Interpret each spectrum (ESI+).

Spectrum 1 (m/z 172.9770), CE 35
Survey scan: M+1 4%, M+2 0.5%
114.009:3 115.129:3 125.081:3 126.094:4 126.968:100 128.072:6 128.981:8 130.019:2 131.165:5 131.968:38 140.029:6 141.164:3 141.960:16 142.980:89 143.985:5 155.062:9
Likely inorganic or metal-containing ion. A better scan would help confirm this. (p = 0.78). tR 7.4 min.

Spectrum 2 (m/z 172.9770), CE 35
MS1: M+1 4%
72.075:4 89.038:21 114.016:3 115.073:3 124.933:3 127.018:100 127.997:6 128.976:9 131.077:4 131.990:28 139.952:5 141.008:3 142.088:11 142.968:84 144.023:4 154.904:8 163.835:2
Likely inorganic or metal-containing ion. A better scan would help confirm this. (p = 0.78). tR 7.4 min.

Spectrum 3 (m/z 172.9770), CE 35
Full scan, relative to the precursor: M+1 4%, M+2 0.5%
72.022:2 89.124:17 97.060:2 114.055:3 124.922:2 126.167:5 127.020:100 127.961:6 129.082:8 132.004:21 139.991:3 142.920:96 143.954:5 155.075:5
Likely inorganic or metal-containing ion. A better scan would help confirm this. (p = 0.78). tR 7.2 min.

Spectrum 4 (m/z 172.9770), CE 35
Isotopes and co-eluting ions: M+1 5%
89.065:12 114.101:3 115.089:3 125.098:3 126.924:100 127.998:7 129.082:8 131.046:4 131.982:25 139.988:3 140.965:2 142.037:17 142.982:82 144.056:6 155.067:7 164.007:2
Likely inorganic or metal-containing ion. A better scan would help confirm this. (p = 0.78). tR 7.3 min.

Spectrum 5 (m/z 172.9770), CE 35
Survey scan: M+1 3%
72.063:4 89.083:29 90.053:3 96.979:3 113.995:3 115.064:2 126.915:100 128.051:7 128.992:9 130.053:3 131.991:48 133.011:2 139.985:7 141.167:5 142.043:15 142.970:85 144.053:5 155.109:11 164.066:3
Likely inorganic or metal-containing ion. A better scan would help confirm this. (p = 0.78). tR 7.5 min.

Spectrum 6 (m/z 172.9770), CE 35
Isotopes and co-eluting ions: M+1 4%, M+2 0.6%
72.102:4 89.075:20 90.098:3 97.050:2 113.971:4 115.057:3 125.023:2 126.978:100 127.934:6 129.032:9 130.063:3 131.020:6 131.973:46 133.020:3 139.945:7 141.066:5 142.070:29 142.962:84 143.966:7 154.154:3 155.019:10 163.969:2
Likely inorganic or metal-containing ion. A better scan would help confirm this. (p = 0.78). tR 7.4 min.

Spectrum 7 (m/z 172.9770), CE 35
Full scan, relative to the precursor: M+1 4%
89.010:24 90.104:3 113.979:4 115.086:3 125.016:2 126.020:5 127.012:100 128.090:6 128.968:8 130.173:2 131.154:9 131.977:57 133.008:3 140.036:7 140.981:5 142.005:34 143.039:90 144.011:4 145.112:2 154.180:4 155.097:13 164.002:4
Likely inorganic or metal-containing ion. A better scan would help confirm this. (p = 0.78). tR 7.5 min.

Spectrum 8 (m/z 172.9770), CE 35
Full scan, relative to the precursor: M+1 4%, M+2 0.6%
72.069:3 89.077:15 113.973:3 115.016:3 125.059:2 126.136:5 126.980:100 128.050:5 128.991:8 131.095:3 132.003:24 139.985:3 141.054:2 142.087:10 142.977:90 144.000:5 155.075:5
Likely inorganic or metal-containing ion. A better scan would help confirm this. (p = 0.78). tR 7.3 min.

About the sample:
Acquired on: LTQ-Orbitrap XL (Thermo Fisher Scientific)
This injection: a blank or control run
Project: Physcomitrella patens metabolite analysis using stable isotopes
